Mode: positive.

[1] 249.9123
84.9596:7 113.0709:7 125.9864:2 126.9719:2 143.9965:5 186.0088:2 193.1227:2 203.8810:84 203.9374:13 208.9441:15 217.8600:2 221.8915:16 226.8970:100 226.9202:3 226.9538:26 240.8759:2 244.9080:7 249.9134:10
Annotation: Likely inorganic or metal-containing ion. It comes off at 12.3 min.

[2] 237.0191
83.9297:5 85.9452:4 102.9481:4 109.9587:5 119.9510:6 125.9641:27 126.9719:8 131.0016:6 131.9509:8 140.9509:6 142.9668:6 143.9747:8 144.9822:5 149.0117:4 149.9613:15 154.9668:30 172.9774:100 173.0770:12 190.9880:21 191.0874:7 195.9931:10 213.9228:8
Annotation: Likely inorganic or metal-containing ion. It comes off at 12.3 min.

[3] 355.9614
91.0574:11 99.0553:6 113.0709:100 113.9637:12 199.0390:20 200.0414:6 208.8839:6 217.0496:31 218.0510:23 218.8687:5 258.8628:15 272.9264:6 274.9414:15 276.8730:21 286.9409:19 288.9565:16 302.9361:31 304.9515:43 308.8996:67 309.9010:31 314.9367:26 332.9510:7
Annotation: Likely inorganic or metal-containing ion. It comes off at 12.3 min.

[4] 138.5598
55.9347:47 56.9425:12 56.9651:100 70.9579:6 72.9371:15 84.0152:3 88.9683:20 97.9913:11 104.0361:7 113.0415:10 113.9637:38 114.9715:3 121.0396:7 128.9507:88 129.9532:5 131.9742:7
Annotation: Likely inorganic or metal-containing ion. It comes off at 12.4 min.

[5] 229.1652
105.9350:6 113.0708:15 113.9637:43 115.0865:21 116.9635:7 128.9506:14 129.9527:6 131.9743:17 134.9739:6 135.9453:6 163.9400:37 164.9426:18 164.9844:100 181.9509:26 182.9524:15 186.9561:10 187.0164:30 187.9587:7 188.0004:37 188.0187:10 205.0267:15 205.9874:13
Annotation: The ion is C10H21N4O2+. A better scan would help confirm this. Much of the strong signal is not assigned to this ion. It comes off at 12.4 min.

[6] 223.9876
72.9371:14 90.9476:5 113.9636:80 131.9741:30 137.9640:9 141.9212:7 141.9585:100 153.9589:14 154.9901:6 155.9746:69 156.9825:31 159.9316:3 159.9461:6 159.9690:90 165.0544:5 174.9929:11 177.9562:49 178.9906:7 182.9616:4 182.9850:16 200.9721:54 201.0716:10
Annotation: Likely inorganic or metal-containing ion. It comes off at 12.4 min.

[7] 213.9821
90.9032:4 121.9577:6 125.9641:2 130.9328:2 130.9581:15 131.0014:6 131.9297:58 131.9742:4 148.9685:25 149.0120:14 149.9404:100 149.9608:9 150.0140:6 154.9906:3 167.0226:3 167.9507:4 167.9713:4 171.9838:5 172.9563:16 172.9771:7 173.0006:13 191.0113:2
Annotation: Likely inorganic or metal-containing ion. It comes off at 12.4 min.

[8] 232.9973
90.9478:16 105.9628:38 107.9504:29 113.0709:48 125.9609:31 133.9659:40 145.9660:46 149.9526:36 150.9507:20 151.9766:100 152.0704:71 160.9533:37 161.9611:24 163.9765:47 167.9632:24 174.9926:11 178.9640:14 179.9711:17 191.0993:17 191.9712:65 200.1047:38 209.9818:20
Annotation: Likely inorganic or metal-containing ion. It comes off at 12.4 min.

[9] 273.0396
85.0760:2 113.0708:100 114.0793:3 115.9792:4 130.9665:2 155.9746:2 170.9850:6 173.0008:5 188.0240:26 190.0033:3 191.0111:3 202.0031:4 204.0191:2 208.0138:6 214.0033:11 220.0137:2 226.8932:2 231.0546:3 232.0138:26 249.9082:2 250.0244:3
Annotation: Reads as iron adduct ion (FeC8H15N3O4+). It comes off at 12.4 min.

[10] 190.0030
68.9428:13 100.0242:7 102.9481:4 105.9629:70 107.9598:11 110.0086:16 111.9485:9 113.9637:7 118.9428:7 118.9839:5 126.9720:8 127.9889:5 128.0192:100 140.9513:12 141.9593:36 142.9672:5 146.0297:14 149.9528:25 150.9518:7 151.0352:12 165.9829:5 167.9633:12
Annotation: Likely inorganic or metal-containing ion. A better scan would help confirm this. It comes off at 12.4 min.

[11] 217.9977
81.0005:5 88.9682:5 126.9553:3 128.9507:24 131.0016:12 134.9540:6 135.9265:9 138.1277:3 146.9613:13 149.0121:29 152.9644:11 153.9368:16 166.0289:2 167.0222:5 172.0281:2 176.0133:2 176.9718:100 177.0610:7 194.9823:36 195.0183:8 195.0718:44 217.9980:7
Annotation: Likely inorganic or metal-containing ion. A better scan would help confirm this. It comes off at 12.4 min.

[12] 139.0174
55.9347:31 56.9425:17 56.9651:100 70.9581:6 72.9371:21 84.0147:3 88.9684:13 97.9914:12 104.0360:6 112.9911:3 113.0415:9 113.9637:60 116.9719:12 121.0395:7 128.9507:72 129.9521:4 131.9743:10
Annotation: Likely inorganic or metal-containing ion. It comes off at 12.5 min.

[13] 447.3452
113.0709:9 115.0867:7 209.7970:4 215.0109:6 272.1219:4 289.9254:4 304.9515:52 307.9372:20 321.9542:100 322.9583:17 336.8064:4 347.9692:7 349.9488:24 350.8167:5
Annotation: By mass alone: 115.0867 C5H11N2O+, 113.0709 C5H9N2O+. It comes off at 12.5 min.

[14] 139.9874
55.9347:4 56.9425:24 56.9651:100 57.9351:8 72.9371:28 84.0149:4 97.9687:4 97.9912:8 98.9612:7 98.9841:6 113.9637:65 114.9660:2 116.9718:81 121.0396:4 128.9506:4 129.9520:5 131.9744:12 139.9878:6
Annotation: Likely inorganic or metal-containing ion. It comes off at 12.5 min.

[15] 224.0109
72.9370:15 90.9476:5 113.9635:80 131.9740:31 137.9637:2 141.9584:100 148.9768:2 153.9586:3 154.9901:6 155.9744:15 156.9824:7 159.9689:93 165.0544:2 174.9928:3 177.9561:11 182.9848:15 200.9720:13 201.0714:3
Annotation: Likely inorganic or metal-containing ion. It comes off at 12.5 min.

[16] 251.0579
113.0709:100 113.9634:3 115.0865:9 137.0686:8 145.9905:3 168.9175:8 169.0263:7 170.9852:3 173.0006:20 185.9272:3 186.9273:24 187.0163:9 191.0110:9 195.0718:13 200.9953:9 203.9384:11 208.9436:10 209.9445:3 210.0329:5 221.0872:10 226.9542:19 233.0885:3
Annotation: By mass alone: 113.0709 C5H9N2O+. It comes off at 12.5 min.

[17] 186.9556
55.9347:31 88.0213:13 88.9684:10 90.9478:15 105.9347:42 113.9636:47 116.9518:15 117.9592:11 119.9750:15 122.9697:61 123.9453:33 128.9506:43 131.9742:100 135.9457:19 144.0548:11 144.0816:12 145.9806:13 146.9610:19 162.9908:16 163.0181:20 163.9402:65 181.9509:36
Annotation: Likely inorganic or metal-containing ion. It comes off at 12.5 min.

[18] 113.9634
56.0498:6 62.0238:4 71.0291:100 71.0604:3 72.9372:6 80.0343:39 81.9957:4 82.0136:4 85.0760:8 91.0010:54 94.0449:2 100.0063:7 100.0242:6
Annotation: Reads as iron adduct ion (FeC2H4NO+). A better scan would help confirm this. It comes off at 12.5 min.

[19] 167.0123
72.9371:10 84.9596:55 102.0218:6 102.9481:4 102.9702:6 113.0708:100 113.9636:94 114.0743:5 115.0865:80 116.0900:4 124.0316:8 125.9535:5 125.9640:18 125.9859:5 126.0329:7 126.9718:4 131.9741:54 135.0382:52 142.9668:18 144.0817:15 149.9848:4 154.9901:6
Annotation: Likely inorganic or metal-containing ion. It comes off at 12.6 min.

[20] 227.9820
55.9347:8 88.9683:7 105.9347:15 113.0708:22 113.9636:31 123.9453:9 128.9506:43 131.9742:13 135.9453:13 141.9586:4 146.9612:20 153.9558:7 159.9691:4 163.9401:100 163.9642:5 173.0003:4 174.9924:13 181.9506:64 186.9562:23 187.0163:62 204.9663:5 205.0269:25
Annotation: Likely inorganic or metal-containing ion. It comes off at 12.6 min.

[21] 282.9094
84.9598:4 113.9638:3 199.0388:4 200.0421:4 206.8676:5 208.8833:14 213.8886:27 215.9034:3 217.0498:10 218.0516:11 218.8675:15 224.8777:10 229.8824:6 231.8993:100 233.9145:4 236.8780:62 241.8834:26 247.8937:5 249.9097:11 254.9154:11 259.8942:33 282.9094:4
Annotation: Likely inorganic or metal-containing ion. It comes off at 12.6 min.

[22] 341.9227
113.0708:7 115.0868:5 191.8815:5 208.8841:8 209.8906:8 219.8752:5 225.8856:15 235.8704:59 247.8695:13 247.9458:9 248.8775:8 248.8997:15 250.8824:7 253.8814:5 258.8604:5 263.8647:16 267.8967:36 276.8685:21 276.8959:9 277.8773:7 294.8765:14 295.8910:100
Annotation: Likely inorganic or metal-containing ion. It comes off at 12.6 min.

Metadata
Study organism: Mammalia
Instrument: Q Exactive
Sample metadata: method: LC-MS/MS, Q Exactive, DDA
Data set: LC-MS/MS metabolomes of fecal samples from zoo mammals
